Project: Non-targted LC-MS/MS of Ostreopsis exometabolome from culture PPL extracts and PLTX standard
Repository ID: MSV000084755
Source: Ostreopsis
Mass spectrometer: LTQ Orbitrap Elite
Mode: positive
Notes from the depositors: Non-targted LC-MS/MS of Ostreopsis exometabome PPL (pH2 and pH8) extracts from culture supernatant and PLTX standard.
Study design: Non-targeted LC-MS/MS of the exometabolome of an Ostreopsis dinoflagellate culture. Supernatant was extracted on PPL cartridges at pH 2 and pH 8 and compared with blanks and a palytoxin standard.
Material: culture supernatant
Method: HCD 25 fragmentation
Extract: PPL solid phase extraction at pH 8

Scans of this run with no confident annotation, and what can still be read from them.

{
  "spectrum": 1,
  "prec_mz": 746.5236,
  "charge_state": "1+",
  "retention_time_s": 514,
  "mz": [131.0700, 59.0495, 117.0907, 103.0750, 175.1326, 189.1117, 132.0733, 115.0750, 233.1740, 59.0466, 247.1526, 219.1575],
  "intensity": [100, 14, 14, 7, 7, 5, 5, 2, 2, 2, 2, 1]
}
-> Likely formula C36H72O14 ([M+NH4]+, ion C36H76NO14+).
Ranked candidates for C36H72O14 [M+NH4]+: CC(O)COC(C)COC(C)COC(C)COC(C)COC(C)COC(C)COC(C)COC(C)COC(C)COC(C)COC(C)C(=O)O (in silico) 0.10 | CC(O)COC(C)COC(C)COC(C)COC(C)COC(C)COC(C)COC(C)COC(C)COC(C)COC(C)COCCC(=O)O 0.05 | other 0.85

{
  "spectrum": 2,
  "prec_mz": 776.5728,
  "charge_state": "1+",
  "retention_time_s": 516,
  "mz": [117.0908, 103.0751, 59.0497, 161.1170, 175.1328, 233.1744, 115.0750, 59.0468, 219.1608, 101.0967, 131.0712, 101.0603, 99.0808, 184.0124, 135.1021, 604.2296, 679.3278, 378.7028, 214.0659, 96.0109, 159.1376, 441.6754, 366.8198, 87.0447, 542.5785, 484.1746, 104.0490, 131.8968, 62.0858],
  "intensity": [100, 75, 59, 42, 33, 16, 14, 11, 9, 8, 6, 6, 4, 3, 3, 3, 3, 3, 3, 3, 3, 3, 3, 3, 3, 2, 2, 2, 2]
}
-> Likely formula C38H78O14 ([M+NH4]+, ion C38H82NO14+).
Ranked candidates for C38H78O14 [M+NH4]+: CCOCC(O)COC(C)COC(C)COC(C)COC(C)COC(C)COC(C)COC(C)COC(C)COC(C)COC(C)COC(C)CO 0.13 | CC(O)COC(C)COC(C)COC(C)COC(C)COC(C)COC(C)COC(C)COC(C)COC(C)COC(C)COC(C)COCCO (in silico) 0.08 | CC(CO)OCC(C)OCC(C)OCC(C)OCC(C)OCC(C)OCC(C)OCC(C)OCC(C)OCC(C)OCC(C)OCC(C)OCCO (in silico) 0.06 | other 0.73

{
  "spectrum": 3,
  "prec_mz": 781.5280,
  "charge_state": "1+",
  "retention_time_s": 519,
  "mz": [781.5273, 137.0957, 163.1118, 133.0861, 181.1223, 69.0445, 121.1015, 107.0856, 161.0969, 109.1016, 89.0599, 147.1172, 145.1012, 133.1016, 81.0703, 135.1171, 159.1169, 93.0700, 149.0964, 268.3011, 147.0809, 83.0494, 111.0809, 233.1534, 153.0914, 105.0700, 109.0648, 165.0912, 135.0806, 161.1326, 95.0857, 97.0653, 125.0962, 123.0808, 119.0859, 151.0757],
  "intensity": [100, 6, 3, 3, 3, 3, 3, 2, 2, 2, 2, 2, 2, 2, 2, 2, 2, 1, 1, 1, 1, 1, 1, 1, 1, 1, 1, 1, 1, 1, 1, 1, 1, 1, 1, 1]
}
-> Likely formula C38H78O14 ([M+Na]+, ion C38H78NaO14+). Another ion of the same compound would help confirm this.

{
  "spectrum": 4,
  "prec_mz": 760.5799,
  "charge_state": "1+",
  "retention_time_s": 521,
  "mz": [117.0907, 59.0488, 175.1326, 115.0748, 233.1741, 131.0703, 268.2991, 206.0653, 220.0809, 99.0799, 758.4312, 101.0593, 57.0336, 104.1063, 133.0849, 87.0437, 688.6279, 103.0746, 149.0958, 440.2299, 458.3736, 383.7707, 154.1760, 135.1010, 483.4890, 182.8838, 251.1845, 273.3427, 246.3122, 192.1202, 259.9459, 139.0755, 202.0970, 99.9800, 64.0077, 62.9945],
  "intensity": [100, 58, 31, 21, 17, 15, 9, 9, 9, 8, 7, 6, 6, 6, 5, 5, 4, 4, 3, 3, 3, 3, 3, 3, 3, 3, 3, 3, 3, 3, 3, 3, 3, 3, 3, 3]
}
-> Fragments with one fitting formula: 131.0703 C6H11O3+, 104.1063 C5H14NO+, 59.0488 C3H7O+, 57.0336 C3H5O+.

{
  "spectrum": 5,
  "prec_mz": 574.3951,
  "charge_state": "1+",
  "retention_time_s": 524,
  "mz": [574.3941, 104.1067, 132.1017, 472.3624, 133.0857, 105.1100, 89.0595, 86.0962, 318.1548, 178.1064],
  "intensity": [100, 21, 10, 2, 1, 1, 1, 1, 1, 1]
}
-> Fragments with one fitting formula: 132.1017 C6H14NO2+, 104.1067 C5H14NO+. Often a marker: 104.1067 (choline); isomers are possible. Tentative formulas, best first: C30H56NO9+ 0.81.

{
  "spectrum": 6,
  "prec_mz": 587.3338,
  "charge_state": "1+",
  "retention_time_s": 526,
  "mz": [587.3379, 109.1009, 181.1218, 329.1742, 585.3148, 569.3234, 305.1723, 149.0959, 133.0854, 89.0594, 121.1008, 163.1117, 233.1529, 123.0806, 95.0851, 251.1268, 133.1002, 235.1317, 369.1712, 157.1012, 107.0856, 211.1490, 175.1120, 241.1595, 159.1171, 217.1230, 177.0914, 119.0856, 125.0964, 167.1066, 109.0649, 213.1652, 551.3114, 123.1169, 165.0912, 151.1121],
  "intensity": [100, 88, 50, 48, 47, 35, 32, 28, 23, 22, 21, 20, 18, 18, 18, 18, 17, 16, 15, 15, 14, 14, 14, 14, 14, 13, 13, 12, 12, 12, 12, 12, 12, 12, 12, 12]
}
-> Losses from the precursor: H2O to 569.3234, 2 H2O to 551.3114. Fragments with one fitting formula: 163.1117 C11H15O+, 157.1012 C12H13+, 149.0959 C10H13O+, 123.0806 C8H11O+, 121.1008 C9H13+, 109.1009 C8H13+, 95.0851 C7H11+, 89.0594 C4H9O2+. Often a marker: 89.0594 (polyethylene glycol unit); isomers are possible.

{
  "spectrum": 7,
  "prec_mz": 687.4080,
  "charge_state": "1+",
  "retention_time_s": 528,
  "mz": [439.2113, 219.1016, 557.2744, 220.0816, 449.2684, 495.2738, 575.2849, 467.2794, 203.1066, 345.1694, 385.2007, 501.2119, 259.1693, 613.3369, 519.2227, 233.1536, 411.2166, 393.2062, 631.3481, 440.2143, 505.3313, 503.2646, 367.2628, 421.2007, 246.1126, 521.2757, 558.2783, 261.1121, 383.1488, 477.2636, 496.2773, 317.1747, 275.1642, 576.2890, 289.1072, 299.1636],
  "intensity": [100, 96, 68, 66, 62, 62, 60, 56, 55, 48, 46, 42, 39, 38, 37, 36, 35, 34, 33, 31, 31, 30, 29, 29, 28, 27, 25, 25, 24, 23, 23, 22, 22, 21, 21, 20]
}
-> Unknown.

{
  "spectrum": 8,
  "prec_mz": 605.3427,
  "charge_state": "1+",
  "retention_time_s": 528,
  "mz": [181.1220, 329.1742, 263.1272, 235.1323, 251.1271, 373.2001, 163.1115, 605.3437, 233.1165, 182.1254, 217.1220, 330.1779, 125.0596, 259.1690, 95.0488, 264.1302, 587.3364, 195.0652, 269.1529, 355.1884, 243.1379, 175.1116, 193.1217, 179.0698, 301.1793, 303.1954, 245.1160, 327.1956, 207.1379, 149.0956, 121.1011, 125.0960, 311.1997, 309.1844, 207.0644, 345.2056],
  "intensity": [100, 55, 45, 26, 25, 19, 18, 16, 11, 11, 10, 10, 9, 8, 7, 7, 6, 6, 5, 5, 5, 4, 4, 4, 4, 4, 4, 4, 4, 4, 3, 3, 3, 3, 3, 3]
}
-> Fragments with one fitting formula: 163.1115 C11H15O+, 125.0596 C7H9O2+. Tentative formulas, best first: C32H49N2O9+ 0.25.

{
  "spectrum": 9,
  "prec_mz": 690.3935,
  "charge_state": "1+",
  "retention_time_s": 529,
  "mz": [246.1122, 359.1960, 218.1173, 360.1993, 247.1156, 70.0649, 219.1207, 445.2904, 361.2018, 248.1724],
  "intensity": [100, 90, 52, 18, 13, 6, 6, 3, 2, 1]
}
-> Tentative composition C36H56N3O10+. Another ion of the same compound would help confirm this.

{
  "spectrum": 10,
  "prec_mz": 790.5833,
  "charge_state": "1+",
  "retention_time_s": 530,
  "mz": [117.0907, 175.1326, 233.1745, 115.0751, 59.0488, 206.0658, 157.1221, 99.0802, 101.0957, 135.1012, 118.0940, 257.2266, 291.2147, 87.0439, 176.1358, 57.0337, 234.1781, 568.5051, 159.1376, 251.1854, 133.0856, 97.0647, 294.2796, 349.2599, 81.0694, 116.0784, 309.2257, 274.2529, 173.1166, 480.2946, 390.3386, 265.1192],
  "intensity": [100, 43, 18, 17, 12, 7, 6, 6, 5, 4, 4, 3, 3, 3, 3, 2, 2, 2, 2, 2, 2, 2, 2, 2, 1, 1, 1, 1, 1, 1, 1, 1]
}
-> Likely CC(O)COC(C)COC(C)COC(C)COC(C)COC(C)COC(C)COC(C)COC(C)COC(C)COC(C)COC(C)COC(C)CO (C39H80O14, [M+NH4]+). Likely class: Organooxygen compounds.
Ranked candidates for C39H80O14 [M+NH4]+: CC(O)COC(C)COC(C)COC(C)COC(C)COC(C)COC(C)COC(C)COC(C)COC(C)COC(C)COC(C)COC(C)CO 0.74 | other 0.26

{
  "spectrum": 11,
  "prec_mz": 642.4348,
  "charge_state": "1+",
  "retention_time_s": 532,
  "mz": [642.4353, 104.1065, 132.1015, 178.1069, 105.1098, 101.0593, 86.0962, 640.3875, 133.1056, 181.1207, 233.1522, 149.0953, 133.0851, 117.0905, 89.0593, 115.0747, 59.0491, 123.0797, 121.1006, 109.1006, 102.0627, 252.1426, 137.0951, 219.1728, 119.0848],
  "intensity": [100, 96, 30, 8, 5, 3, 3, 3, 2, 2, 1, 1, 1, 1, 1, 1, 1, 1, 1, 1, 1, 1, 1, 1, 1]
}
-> Tentative composition C38H60NO7+.
Ranked candidates for C38H59NO7 [M+H]+: CCC=CCC=CCC=CCC=CCC=CCC=CCC=CCC=CCCC(=O)OCC(O)COC(OCC[N+](C)(C)C)C(=O)[O-] (in silico) 0.14 | other 0.86

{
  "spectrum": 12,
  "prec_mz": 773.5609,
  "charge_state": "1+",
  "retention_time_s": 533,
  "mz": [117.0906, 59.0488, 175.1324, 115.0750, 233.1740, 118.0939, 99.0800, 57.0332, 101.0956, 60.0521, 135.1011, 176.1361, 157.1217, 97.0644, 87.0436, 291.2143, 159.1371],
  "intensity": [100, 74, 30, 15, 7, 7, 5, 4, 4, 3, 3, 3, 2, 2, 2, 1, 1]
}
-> Likely CC(O)COC(C)COC(C)COC(C)COC(C)COC(C)COC(C)COC(C)COC(C)COC(C)COC(C)COC(C)COC(C)CO (C39H80O14, [M+H]+).
Ranked candidates for C39H80O14 [M+H]+: CC(O)COC(C)COC(C)COC(C)COC(C)COC(C)COC(C)COC(C)COC(C)COC(C)COC(C)COC(C)COC(C)CO 0.74 | other 0.26

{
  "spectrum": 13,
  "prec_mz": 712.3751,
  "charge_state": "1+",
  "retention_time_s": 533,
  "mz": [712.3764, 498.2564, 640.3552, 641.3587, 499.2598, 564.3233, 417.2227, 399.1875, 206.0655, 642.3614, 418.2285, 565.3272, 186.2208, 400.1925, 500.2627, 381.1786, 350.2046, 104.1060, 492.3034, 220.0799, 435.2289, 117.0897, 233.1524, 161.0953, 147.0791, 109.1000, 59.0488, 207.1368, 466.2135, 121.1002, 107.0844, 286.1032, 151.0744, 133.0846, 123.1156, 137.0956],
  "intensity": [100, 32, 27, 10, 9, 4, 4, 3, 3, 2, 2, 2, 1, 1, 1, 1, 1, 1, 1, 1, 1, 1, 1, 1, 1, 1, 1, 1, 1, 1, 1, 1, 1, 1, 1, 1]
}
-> Likely formula C36H55N3O10 ([M+Na]+, ion C36H55N3NaO10+). A better scan would help confirm this.

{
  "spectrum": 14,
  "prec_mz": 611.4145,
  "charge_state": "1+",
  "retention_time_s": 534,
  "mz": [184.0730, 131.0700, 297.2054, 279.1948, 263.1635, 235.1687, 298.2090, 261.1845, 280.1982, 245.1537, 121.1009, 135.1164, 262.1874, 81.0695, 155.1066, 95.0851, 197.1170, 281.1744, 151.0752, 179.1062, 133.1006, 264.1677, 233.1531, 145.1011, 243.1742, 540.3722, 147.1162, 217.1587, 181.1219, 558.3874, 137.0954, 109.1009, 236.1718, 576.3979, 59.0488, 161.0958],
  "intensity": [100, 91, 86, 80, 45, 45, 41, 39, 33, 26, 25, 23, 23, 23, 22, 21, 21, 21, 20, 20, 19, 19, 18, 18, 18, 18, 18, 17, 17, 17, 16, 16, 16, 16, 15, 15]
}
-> Fragments with one fitting formula: 155.1066 C9H15O2+, 147.1162 C11H15+, 145.1011 C11H13+, 135.1164 C10H15+, 121.1009 C9H13+, 109.1009 C8H13+, 95.0851 C7H11+, 81.0695 C6H9+.

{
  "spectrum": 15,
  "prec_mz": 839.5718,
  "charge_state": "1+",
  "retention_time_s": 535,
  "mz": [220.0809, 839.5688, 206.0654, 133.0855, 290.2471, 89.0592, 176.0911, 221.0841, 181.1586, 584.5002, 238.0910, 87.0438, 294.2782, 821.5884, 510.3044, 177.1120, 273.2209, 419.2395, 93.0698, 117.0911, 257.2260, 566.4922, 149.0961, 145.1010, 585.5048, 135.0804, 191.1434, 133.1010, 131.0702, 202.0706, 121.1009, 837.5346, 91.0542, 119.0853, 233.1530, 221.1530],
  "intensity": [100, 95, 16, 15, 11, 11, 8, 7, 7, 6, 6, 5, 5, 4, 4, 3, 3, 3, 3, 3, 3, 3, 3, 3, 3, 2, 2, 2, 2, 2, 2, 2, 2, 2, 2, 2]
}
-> Fragments with one fitting formula: 89.0592 C4H9O2+, 87.0438 C4H7O2+.

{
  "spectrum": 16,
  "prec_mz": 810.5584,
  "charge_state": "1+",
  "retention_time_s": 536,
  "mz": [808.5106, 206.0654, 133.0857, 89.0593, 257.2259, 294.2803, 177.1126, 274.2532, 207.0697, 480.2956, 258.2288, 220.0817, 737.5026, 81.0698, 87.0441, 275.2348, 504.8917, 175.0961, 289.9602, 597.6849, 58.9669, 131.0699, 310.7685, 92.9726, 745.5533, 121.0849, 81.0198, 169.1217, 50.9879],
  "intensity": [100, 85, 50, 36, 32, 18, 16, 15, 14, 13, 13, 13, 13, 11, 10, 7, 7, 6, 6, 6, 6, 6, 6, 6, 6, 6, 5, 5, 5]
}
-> Fragments with one fitting formula: 89.0593 C4H9O2+, 87.0441 C4H7O2+, 81.0698 C6H9+. Often a marker: 89.0593 (polyethylene glycol unit); isomers are possible.
